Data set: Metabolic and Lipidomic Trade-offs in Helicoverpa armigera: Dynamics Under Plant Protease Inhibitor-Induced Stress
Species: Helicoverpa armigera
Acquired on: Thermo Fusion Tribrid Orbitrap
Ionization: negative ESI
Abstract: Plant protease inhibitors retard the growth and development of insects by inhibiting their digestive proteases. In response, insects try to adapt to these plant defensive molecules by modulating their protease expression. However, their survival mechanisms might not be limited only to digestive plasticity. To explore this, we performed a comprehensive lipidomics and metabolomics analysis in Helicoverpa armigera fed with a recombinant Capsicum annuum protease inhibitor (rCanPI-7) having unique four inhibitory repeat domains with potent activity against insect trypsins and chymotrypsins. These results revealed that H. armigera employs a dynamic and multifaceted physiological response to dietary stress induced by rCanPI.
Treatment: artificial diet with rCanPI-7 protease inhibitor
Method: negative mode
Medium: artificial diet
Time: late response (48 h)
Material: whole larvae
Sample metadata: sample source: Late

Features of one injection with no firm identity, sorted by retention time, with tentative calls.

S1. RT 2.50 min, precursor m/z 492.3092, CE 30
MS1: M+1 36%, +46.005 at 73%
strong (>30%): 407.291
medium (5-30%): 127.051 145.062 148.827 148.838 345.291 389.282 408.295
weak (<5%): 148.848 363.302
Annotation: Tentative composition C26H42N3O6-.
Assigned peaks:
127.051: C5H7N2O2-
145.062: C5H9N2O3-
345.291: C22H37N2O-
389.282: C23H37N2O3-
407.291: C23H39N2O4- (loss of C3H3NO2)

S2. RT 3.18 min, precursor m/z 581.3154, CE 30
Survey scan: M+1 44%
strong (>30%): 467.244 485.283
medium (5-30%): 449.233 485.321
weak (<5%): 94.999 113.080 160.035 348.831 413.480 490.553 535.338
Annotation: Unassigned.

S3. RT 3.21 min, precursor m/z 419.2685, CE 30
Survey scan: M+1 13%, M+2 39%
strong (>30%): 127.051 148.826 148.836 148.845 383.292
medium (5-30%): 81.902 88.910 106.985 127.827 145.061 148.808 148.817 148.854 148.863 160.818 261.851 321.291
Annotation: Likely Gln-C16:0, CCCCCCCCCCCCCCCC(=O)NC(CCC(N)=O)C(=O)O or a close isomer (C21H40N2O4, [M+Cl]-). This ion alone may not settle the call.
Assigned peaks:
127.051: C5H7N2O2-
145.061: C5H9N2O3-
321.291: C20H37N2O- (loss of CH3ClO3)
383.292: C21H39N2O4- (loss of HCl)

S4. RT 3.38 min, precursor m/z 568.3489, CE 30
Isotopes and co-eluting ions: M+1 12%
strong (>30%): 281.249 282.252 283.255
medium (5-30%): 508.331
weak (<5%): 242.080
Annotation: Tentative composition C27H53NO9P-. What was isolated is the M+2 isotope of that ion.

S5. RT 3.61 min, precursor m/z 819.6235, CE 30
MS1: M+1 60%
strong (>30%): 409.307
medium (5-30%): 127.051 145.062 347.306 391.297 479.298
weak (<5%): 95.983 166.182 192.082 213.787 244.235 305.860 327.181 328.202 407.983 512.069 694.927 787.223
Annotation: Tentative composition C46H83N4O8-. Class: Carboxylic acids and derivatives. This ion alone may not settle the call.
Assigned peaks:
127.051: C5H7N2O2-
145.062: C5H9N2O3-
192.082: C14H10N-
328.202: C19H26N3O2-
347.306: C22H39N2O-
391.297: C23H39N2O3-
409.307: C23H41N2O4-
479.298: C27H43O7-

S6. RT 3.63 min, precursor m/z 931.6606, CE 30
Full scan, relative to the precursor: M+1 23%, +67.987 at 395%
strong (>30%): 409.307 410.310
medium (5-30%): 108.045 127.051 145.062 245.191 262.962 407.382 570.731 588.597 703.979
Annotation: No annotation.

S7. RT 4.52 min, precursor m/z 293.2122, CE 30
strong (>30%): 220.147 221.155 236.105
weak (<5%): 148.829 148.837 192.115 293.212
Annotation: Tentative composition C16H30NaO3-. This ion alone may not settle the call. The spectrum may be mixed.

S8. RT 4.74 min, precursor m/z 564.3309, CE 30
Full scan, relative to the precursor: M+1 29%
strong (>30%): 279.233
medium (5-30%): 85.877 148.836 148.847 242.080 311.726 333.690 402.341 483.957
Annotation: C27H51NO9P-; most likely C26H50NO7P as [M+HCOO]-. No structure assigned. Class: Glycerophospholipids.
Assigned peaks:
242.080: C7H17NO6P-
279.233: C18H31O2-

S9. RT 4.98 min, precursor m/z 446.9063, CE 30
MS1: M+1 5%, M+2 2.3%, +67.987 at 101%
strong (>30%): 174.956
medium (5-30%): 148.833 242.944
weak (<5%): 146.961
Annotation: Likely inorganic or metal-containing ion.

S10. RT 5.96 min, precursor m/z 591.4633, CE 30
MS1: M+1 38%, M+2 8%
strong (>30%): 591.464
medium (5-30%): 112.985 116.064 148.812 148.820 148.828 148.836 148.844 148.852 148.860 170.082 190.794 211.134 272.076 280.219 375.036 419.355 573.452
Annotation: Tentative composition C36H63O6-.

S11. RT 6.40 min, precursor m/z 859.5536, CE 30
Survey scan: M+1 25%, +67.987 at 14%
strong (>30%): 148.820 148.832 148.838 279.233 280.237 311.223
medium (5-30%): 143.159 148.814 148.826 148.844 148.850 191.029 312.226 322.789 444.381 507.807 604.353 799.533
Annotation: Tentative composition C45H81NO12P-. What was isolated is the M+1 isotope of that ion.

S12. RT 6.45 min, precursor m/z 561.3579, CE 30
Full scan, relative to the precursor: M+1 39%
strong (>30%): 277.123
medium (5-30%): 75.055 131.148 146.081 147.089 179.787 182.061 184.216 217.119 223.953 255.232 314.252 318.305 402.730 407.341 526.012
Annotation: C28H53N2O7S-; most likely C27H52N2O5S as [M+HCOO]-. No structure assigned. A better scan would help confirm this.
Chance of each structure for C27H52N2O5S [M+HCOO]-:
CCCCCCCCCCCCCCCC(=O)SCCNC(=O)CCNC(=O)C(O)C(C)(C)CO (in silico) (16%)
none of these (84%)
Assigned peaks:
75.055: C2H7N2O-
146.081: C6H12NO3-
182.061: C12H8NO-
217.119: C9H17N2O4-
255.232: C16H31O2-
314.252: C18H36NOS-
318.305: C21H38N2-•
407.341: C25H45NO3-•

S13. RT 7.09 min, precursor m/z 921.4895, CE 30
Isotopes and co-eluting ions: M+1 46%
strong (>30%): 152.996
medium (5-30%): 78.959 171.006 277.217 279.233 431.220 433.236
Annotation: Tentatively CCC=CC=CC=CCCCCCCCCCC(=O)OCC(O)COP(=O)(O)OCC(O)COP(=O)(O)OCC(O)COC(=O)CCCCCCCCC=CC=CCCCCC or a related isomer (C45H80O15P2, [M-H]-). Class: Glycerophospholipids.
Chance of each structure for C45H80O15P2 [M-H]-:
CCC=CC=CC=CCCCCCCCCCC(=O)OCC(O)COP(=O)(O)OCC(O)COP(=O)(O)OCC(O)COC(=O)CCCCCCCCC=CC=CCCCCC (42%)
none of these (58%)
Assigned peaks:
78.959: O3P-
152.996: C3H6O5P-
171.006: C3H8O6P-
277.217: C18H29O2-
279.233: C18H31O2-

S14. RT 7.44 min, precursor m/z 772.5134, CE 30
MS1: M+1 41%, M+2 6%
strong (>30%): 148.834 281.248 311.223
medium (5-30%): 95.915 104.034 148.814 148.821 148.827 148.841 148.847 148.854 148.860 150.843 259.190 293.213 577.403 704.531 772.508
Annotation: Likely the lipid PE 36:3;O2 (C41H76NO10P, [M-H]-).

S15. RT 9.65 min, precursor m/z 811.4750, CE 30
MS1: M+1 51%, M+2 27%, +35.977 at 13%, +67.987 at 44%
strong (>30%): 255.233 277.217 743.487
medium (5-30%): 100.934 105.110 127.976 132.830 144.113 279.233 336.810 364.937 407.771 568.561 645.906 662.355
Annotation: Tentative composition C41H73NaO12P-.
Assigned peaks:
255.233: C16H31O2-
277.217: C18H29O2-
279.233: C18H31O2-

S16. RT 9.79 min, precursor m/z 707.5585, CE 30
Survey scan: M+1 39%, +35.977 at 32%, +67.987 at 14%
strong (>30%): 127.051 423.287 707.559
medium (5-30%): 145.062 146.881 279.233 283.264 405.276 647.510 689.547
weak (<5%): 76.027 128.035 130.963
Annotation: Tentative composition C41H75N2O7-.
Assigned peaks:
127.051: C5H7N2O2-
128.035: C5H6NO3-
145.062: C5H9N2O3-
279.233: C18H31O2-
283.264: C18H35O2-
405.276: C23H37N2O4-
423.287: C23H39N2O5-
647.510: C39H69NO6-•
689.547: C41H73N2O6- (loss of H2O)
707.559: precursor

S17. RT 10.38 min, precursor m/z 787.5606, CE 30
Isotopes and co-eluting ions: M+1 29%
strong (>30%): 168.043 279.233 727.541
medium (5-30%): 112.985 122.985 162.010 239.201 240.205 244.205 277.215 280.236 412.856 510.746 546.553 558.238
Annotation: Tentative composition C42H80N2O9P-.
Assigned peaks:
122.985: C2H4O4P-
168.043: C4H11NO4P-
239.201: C15H27O2-
277.215: C18H29O2-
279.233: C18H31O2-
727.541: C40H76N2O7P- (loss of C2H4O2)

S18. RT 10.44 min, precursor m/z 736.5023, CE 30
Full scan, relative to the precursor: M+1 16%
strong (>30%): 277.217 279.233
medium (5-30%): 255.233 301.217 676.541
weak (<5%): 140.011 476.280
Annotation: Candidate ion formulas, none certain: C39H76ClNO7P- 0.13.

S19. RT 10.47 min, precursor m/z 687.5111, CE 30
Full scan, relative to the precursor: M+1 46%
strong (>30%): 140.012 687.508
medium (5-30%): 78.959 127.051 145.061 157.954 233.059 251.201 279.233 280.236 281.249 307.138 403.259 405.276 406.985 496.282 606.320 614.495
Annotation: Likely the lipid PE-Cer 35:2;O3 (C37H73N2O7P, [M-H]-).
Assigned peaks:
78.959: O3P-
127.051: C5H7N2O2-
140.012: C2H7NO4P-
145.061: C5H9N2O3-
233.059: C9H14O5P-
251.201: C16H27O2-
279.233: C18H31O2-
281.249: C18H33O2-
405.276: C21H42O5P-
614.495: C35H69NO5P- (loss of C2H3NO2)
687.508: precursor

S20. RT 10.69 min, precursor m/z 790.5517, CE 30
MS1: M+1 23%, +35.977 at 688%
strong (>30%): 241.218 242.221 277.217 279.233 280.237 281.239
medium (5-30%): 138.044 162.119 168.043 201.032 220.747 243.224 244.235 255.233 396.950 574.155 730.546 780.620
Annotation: Tentative composition C42H79NO10P-.

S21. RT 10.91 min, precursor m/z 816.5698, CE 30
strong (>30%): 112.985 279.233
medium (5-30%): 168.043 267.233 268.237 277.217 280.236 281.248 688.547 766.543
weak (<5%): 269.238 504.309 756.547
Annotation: Tentative composition C44H81NO10P-. The spectrum may be mixed.

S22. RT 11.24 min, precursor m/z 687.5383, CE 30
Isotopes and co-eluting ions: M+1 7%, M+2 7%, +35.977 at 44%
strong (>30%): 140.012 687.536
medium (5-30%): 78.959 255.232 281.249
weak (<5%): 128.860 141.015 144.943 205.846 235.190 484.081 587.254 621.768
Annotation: Likely inorganic or metal-containing ion. A better scan would help confirm this.

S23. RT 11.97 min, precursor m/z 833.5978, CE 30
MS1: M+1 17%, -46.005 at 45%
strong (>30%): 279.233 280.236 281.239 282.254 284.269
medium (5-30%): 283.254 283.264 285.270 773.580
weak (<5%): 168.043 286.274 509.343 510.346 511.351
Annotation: Tentative composition C44H86N2O10P-. This ion alone may not settle the call.
Assigned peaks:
279.233: C18H31O2-
283.264: C18H35O2-
510.346: C28H48NO7-
773.580: C42H82N2O8P- (loss of C2H4O2)

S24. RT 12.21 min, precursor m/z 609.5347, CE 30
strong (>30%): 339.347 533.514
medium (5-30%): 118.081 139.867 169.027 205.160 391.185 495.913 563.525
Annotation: Tentative composition C37H70NO5-. What was isolated is the M+1 isotope of that ion.

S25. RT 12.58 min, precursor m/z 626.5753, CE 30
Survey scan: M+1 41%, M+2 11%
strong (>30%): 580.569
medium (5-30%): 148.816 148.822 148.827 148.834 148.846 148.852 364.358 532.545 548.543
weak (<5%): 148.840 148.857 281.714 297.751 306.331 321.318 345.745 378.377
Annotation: Composition C38H76NO5-; not identified further. Class: Sphingolipids. A better scan would help confirm this.
Assigned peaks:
364.358: C24H46NO-
532.545: C36H70NO- (loss of C2H6O4)
548.543: C36H70NO2- (loss of C2H6O3)
580.569: C37H74NO3- (loss of CH2O2)
